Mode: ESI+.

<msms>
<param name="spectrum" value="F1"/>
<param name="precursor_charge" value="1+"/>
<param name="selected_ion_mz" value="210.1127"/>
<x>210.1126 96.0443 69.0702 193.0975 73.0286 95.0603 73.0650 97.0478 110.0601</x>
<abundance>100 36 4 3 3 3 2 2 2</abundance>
<ann>"C11H16NO3+ precursor" "C5H6NO+ (C6H10O2 lost)" "C5H9+ (C6H7NO3 lost)" "" "C3H5O2+ (C8H11NO lost)" "" "C4H9O+ (C7H7NO2 lost)" "" "C6H8NO+ (C5H8O2 lost)"</ann>
</msms>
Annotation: Ion formula probably C11H16NO3+. Confidence 0.58. tR 1.7 min.
Chance of each structure for C11H15NO3 [M+H]+: 6-(4-oxo-1-pyridinyl)hexanoic acid, O=C(O)CCCCCn1ccc(=O)cc1, p=0.11; 6-pyridin-3-yloxyhexanoic acid, O=C(O)CCCCCOc1cccnc1, p=0.05; something else, p=0.84

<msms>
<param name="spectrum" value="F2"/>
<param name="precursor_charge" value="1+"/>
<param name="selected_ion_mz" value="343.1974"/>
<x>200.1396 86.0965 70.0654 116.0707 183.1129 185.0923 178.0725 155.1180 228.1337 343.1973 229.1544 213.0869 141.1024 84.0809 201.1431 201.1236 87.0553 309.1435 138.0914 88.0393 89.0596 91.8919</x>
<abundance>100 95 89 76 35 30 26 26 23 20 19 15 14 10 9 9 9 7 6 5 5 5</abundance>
<ann>"C9H18N3O2+ (C6H9NO3 lost)" "C5H12N+" "C4H8N+" "C5H10NO2+" "C9H15N2O2+ (C6H12N2O3 lost)" "C8H13N2O3+ (C7H14N2O2 lost)" "" "C8H15N2O+ (C7H12N2O4 lost)" "C10H18N3O3+ (C5H9NO2 lost)" "C15H27N4O5+ precursor" "C11H21N2O3+ (C4H6N2O2 lost)" "C9H13N2O4+ (C6H14N2O lost)" "C7H13N2O+" "C5H10N+" "" "C9H17N2O3+ (C6H10N2O2 lost)" "C3H7N2O+" "" "C8H12NO+" "C3H6NO2+" "C4H9O2+" ""</ann>
</msms>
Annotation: Tentatively Asn-Leu-Pro, CC(C)CC(NC(=O)C(N)CC(N)=O)C(=O)N1CCCC1C(=O)O or a related isomer (C15H26N4O5, [M+H]+). Class: Carboxylic acids and derivatives. Confidence 0.52. tR 1.7 min.
Chance of each structure for C15H26N4O5 [M+H]+: Asn-Ile-Pro, CCC(C)C(NC(=O)C(N)CC(N)=O)C(=O)N1CCCC1C(=O)O, p=0.27; Asn-Leu-Pro, CC(C)CC(NC(=O)C(N)CC(N)=O)C(=O)N1CCCC1C(=O)O, p=0.09; something else, p=0.64

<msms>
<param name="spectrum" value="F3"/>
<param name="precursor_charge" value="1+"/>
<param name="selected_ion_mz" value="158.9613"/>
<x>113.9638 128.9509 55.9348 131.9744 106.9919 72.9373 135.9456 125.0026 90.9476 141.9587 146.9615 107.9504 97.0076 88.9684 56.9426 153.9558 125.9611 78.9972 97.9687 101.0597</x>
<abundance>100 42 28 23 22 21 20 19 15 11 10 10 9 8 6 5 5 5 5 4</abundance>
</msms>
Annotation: Reads as inorganic or metal-containing ion. Confidence 0.80. tR 1.4 min.

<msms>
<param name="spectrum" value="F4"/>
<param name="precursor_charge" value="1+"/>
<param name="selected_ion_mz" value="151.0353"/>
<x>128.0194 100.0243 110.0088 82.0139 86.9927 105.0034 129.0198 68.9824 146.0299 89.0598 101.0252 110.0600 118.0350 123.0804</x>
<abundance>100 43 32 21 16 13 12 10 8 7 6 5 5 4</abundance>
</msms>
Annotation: Reads as magnesium adduct ion (MgC5H7N2O2+). Confidence 0.79. tR 1.9 min.

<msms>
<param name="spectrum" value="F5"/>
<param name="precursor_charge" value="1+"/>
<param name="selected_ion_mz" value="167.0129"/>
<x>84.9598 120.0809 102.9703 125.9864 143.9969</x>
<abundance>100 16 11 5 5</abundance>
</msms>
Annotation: Reads as calcium adduct ion (CaC5H7N2O2+). Confidence 0.86. tR 1.5 min.

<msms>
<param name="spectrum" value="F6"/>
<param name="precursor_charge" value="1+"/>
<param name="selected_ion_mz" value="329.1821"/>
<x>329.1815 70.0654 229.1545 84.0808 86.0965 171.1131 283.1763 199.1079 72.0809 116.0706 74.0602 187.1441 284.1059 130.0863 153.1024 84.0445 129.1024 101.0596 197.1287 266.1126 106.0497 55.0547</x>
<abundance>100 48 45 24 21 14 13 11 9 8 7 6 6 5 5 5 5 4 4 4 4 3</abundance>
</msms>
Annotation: Candidate ion formulas, none certain: C14H25N4O5+, score 0.76. If right, neutral C14H24N4O5, [M+H]+. Assuming C14H25N4O5+: fragments: 283.1763 C13H23N4O3+, 229.1545 C11H21N2O3+, 199.1079 C9H15N2O3+, 197.1287 C10H17N2O2+, 187.1441 C9H19N2O2+, 171.1131 C8H15N2O2+, 153.1024 C8H13N2O+, 130.0863 C6H12NO2+, 129.1024 C6H13N2O+, 116.0706 C5H10NO2+, 106.0497 C3H8NO3+, 101.0596 C5H9O2+, 86.0965 C5H12N+, 84.0808 C5H10N+, 84.0445 C4H6NO+, 74.0602 C3H8NO+, 72.0809 C4H10N+, 70.0654 C4H8N+, 55.0547 C4H7+. Neutral losses: CH2O2 to 283.1763. tR 1.5 min.

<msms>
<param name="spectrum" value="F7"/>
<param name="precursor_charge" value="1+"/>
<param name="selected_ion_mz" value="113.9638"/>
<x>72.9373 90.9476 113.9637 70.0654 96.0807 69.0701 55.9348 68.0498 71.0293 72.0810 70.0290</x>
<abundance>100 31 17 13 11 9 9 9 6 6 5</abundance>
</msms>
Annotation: Reads as iron adduct ion (FeC2H4NO+). Confidence 0.97. tR 1.8 min.

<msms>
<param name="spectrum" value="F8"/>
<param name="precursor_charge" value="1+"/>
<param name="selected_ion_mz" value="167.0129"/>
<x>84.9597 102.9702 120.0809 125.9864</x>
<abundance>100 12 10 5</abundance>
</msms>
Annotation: Reads as calcium adduct ion (CaC5H7N2O2+). Confidence 0.86. tR 1.8 min.

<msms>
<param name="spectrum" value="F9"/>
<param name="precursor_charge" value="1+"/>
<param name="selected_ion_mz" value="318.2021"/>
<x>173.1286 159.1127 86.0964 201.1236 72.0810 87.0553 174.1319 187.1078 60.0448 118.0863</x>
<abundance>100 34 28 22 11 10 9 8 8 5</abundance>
<ann>"C8H17N2O2+ (C6H11NO3 lost)" "C7H15N2O2+ (C7H13NO3 lost)" "C5H12N+" "C9H17N2O3+ (C5H11NO2 lost)" "C4H10N+" "C3H7N2O+" "" "C8H15N2O3+ (C6H13NO2 lost)" "C2H6NO+" "C5H12NO2+"</ann>
</msms>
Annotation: Tentatively Ser-Val-Leu, CC(C)CC(NC(=O)C(NC(=O)C(N)CO)C(C)C)C(=O)O or a related isomer (C14H27N3O5, [M+H]+). Class: Carboxylic acids and derivatives. Confidence 0.52. tR 2.2 min.
Chance of each structure for C14H27N3O5 [M+H]+: Ser-Val-Ile, CCC(C)C(NC(=O)C(NC(=O)C(N)CO)C(C)C)C(=O)O, p=0.20; Ser-Val-Leu, CC(C)CC(NC(=O)C(NC(=O)C(N)CO)C(C)C)C(=O)O, p=0.15; Ser-Leu-Val, CC(C)CC(NC(=O)C(N)CO)C(=O)NC(C(=O)O)C(C)C, p=0.07; something else, p=0.58

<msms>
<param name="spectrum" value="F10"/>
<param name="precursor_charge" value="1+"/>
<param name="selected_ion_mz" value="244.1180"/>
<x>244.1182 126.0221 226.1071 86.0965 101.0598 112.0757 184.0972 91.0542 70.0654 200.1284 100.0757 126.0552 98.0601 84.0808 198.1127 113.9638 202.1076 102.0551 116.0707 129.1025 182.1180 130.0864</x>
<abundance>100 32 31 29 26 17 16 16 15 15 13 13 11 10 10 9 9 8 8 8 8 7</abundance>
<ann>"C11H18NO5+ precursor" "" "C11H16NO4+ (H2O lost)" "C5H12N+ (C6H6O5 lost)" "C5H9O2+ (C6H9NO3 lost)" "C6H10NO+ (C5H8O4 lost)" "C9H14NO3+ (C2H4O2 lost)" "C7H7+ (C4H11NO5 lost)" "C4H8N+ (C7H10O5 lost)" "C10H18NO3+ (CO2 lost)" "C5H10NO+ (C6H8O4 lost)" "C6H8NO2+ (C5H10O3 lost)" "C5H8NO+ (C6H10O4 lost)" "C5H10N+ (C6H8O5 lost)" "C10H16NO3+ (CH2O2 lost)" "" "C9H16NO4+ (C2H2O lost)" "C4H8NO2+ (C7H10O3 lost)" "C5H10NO2+ (C6H8O3 lost)" "" "C10H16NO2+ (CH2O3 lost)" "C6H12NO2+ (C5H6O3 lost)"</ann>
</msms>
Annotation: Ion formula probably C11H18NO5+. Confidence 0.80. tR 1.4 min.
Chance of each structure for C11H17NO5 [M+H]+: 4-(4-methoxycarbonylpiperidin-1-yl)-4-oxobutanoic acid, COC(=O)C1CCN(C(=O)CCC(=O)O)CC1, p=0.22; CC(CCC(=O)O)C(=O)N1CCCC1C(=O)O, p=0.06; something else, p=0.72

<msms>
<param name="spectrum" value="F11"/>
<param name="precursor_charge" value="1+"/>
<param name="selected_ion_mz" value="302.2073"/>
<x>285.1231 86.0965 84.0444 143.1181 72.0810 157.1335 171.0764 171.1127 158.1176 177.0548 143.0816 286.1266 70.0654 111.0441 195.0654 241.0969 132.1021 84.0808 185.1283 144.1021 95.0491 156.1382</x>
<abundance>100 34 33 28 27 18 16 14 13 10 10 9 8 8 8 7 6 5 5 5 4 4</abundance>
<ann>"" "C5H12N+" "C4H6NO+" "C7H15N2O+ (C7H13NO3 lost)" "C4H10N+" "C8H17N2O+ (C6H11NO3 lost)" "C7H11N2O3+ (C7H17NO lost)" "C8H15N2O2+ (C6H13NO2 lost)" "C8H16NO2+ (C6H12N2O2 lost)" "" "C6H11N2O2+ (C8H17NO2 lost)" "" "C4H8N+" "C6H7O2+ (C8H21N3O2 lost)" "" "" "C6H14NO2+ (C8H14N2O2 lost)" "C5H10N+" "C9H17N2O2+ (C5H11NO2 lost)" "C7H14NO2+ (C7H14N2O2 lost)" "C6H7O+" "C9H18NO+ (C5H10N2O3 lost)"</ann>
</msms>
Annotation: Ion C14H28N3O4+, likely [M+H]+ of C14H27N3O4; structure open. Confidence 0.95. tR 2.2 min.

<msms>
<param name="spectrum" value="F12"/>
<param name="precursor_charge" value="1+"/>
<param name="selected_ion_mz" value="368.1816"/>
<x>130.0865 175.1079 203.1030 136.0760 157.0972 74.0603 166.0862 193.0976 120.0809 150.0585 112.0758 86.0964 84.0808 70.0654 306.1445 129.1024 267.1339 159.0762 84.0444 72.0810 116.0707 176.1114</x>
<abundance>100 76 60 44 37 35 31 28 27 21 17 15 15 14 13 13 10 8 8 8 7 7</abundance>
<ann>"C6H12NO2+" "C7H15N2O3+ (C10H11NO3 lost)" "C8H15N2O4+ (C9H11NO2 lost)" "C8H10NO+" "C7H13N2O2+" "C3H8NO+" "C9H12NO2+" "C10H13N2O2+ (C7H13NO4 lost)" "C8H10N+" "" "C6H10NO+" "C5H12N+" "C5H10N+" "C4H8N+" "C15H20N3O4+ (C2H6O2 lost)" "C6H13N2O+" "C13H19N2O4+ (C4H7NO2 lost)" "C6H11N2O3+" "C4H6NO+" "C4H10N+" "C5H10NO2+" ""</ann>
</msms>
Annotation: Tentatively Thr-Thr-Phe, CC(O)C(N)C(=O)NC(C(=O)NC(Cc1ccccc1)C(=O)O)C(C)O or a related isomer (C17H25N3O6, [M+H]+). Confidence 0.66. tR 1.9 min.
Chance of each structure for C17H25N3O6 [M+H]+: Thr-Thr-Phe, CC(O)C(N)C(=O)NC(C(=O)NC(Cc1ccccc1)C(=O)O)C(C)O, p=0.66; something else, p=0.34

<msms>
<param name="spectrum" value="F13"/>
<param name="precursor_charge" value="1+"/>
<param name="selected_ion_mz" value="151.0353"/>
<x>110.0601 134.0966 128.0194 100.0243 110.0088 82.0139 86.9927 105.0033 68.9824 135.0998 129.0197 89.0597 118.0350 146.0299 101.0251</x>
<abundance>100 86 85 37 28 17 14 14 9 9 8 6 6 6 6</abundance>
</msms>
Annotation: Reads as magnesium adduct ion (MgC5H7N2O2+). This scan alone may not settle the call. Confidence 0.77. tR 1.7 min.

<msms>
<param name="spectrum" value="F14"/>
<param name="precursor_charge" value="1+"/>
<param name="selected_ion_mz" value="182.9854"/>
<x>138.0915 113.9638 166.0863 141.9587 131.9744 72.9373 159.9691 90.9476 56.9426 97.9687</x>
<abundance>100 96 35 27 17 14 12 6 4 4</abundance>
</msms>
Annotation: Reads as inorganic or metal-containing ion. Confidence 0.80. tR 1.4 min.

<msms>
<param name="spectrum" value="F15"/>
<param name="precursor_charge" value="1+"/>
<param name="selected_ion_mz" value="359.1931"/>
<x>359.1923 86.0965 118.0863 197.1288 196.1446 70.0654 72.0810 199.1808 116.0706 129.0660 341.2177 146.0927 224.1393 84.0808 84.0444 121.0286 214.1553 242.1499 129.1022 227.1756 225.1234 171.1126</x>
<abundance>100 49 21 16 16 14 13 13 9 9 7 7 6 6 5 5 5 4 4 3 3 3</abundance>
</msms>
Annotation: By mass alone: 171.1126 C8H15N2O2+, 146.0927 C5H12N3O2+, 129.1022 C6H13N2O+, 129.0660 C5H9N2O2+, 118.0863 C5H12NO2+, 116.0706 C5H10NO2+, 86.0965 C5H12N+, 84.0808 C5H10N+, 84.0444 C4H6NO+, 72.0810 C4H10N+, 70.0654 C4H8N+. Often a marker: 86.0965 (leucine or isoleucine immonium), 70.0654 (proline immonium); isomers are possible. tR 1.8 min.

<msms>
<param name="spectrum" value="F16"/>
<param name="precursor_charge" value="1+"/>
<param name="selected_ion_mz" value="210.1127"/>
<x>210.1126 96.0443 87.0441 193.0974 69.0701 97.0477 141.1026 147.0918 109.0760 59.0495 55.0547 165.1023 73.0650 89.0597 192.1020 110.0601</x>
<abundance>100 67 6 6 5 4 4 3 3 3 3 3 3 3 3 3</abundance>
<ann>"C11H16NO3+ precursor" "C5H6NO+ (C6H10O2 lost)" "C4H7O2+ (C7H9NO lost)" "" "C5H9+ (C6H7NO3 lost)" "" "" "" "" "C3H7O+ (C8H9NO2 lost)" "C4H7+ (C7H9NO3 lost)" "" "C4H9O+ (C7H7NO2 lost)" "" "C11H14NO2+ (H2O lost)" "C6H8NO+ (C5H8O2 lost)"</ann>
</msms>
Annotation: The ion is C11H16NO3+. This scan alone may not settle the call. Confidence 0.96. tR 1.5 min.
Chance of each structure for C11H15NO3 [M+H]+: CCC(C)C(C(=O)O)n1ccccc1=O (in silico), p=0.06; 4-methyl-2-(2-oxo-1-pyridinyl)pentanoic acid, CC(C)CC(C(=O)O)n1ccccc1=O, p=0.05; 2-(3-hydroxypyridin-1-ium-1-yl)-4-methylpentanoate, CC(C)CC(C(=O)[O-])[n+]1cccc(O)c1, p=0.04; something else, p=0.85

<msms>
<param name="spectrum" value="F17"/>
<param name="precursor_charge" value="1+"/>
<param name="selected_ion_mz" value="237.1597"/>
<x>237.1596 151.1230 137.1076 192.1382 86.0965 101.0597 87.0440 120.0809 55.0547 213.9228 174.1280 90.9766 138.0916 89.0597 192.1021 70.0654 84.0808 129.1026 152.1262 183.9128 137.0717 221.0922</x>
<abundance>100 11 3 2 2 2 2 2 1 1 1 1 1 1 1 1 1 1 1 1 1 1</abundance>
<ann>"C13H21N2O2+ precursor" "C9H15N2+ (C4H6O2 lost)" "C8H13N2+ (C5H8O2 lost)" "C12H18NO+ (CH3NO lost)" "C5H12N+ (C8H9NO2 lost)" "C5H9O2+ (C8H12N2 lost)" "C4H7O2+ (C9H14N2 lost)" "C8H10N+ (C5H11NO2 lost)" "C4H7+ (C9H14N2O2 lost)" "" "C12H16N+ (CH5NO2 lost)" "" "C8H12NO+ (C5H9NO lost)" "" "C11H14NO2+ (C2H7N lost)" "C4H8N+ (C9H13NO2 lost)" "C5H10N+ (C8H11NO2 lost)" "C6H13N2O+ (C7H8O lost)" "" "" "C7H9N2O+ (C6H12O lost)" ""</ann>
</msms>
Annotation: Ion formula probably C13H21N2O2+. Confidence 0.51. tR 1.4 min.

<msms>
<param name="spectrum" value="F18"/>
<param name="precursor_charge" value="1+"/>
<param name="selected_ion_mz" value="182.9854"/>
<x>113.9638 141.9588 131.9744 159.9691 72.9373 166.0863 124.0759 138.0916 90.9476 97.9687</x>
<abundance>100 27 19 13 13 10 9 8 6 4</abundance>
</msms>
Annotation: Reads as inorganic or metal-containing ion. Confidence 0.80. tR 1.8 min.

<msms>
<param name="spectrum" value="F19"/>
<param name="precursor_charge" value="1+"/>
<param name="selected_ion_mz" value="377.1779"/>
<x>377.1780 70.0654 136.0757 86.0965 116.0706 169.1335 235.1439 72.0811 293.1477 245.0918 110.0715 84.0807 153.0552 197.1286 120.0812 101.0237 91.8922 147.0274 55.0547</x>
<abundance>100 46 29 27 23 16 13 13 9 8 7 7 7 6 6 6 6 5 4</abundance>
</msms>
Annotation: By mass alone: 169.1335 C9H17N2O+, 153.0552 C8H9O3+, 136.0757 C8H10NO+, 120.0812 C8H10N+, 116.0706 C5H10NO2+, 110.0715 C5H8N3+, 101.0237 C4H5O3+, 86.0965 C5H12N+, 84.0807 C5H10N+, 72.0811 C4H10N+, 70.0654 C4H8N+, 55.0547 C4H7+. Often a marker: 136.0757 (tyrosine immonium), 110.0715 (histidine immonium), 86.0965 (leucine or isoleucine immonium); isomers are possible. tR 1.8 min.

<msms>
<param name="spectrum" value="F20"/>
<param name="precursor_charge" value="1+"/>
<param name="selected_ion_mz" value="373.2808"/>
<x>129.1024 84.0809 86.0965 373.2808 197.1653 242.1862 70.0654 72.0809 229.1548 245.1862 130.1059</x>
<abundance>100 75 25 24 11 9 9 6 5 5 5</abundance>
<ann>"C6H13N2O+" "C5H10N+" "C5H12N+" "C18H37N4O4+ precursor" "C11H21N2O+ (C7H16N2O3 lost)" "C12H24N3O2+ (C6H13NO2 lost)" "C4H8N+" "C4H10N+" "C11H21N2O3+ (C7H16N2O lost)" "C12H25N2O3+ (C6H12N2O lost)" ""</ann>
</msms>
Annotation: Tentatively Leu-Lys-Leu, CC(C)CC(N)C(=O)NC(CCCCN)C(=O)NC(CC(C)C)C(=O)O or a related isomer (C18H36N4O4, [M+H]+). Confidence 0.51. tR 1.8 min.

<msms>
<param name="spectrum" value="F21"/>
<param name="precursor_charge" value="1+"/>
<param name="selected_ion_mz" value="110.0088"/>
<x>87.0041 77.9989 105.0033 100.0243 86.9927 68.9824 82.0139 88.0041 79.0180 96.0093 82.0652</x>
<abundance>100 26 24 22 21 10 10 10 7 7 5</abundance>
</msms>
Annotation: Reads as magnesium adduct ion (MgC3H4NO2+). Confidence 0.94. tR 1.7 min.

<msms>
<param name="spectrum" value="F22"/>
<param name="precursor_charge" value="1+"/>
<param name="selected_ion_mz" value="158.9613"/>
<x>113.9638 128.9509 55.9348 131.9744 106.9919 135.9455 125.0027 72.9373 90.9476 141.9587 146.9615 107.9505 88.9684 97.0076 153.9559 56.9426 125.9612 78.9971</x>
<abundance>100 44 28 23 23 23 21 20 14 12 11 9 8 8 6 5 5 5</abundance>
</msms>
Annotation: Reads as inorganic or metal-containing ion. Confidence 0.80. tR 1.8 min.

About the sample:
Sample origin: Homo sapiens
Acquired on: Q Exactive
Preparation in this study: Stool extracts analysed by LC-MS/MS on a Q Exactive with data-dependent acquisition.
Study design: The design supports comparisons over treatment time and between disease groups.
Material: feces
Time: week 4
Clinical group: Crohn's disease
Data set: Untargeted Metabolomics Samples UCSD
